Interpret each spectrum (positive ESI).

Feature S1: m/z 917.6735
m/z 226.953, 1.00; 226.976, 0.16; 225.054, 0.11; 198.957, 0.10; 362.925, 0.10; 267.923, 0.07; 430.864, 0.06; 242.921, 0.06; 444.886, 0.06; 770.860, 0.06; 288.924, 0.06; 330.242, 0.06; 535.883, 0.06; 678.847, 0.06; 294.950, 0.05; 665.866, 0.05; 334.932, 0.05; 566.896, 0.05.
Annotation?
Best ion formula, uncertain: C56H94KO7+. Another ion of the same compound would help confirm this. Elutes at 12.7 min.

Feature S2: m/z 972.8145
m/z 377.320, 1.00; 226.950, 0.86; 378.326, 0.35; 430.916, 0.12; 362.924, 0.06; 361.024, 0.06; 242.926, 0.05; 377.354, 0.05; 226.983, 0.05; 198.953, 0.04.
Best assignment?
Best ion formula, uncertain: C63H106NO6+. Elutes at 15.5 min.
Peak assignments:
  377.320: C28H41+

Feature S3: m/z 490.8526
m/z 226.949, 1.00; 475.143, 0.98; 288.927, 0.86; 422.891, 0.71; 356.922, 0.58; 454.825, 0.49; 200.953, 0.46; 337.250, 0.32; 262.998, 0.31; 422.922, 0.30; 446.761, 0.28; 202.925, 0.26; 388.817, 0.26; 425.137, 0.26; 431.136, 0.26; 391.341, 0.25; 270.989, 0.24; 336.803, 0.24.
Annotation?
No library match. Formula: undetermined. Precursor loses 2 H2O to 454.825. Elutes at 19.7 min.
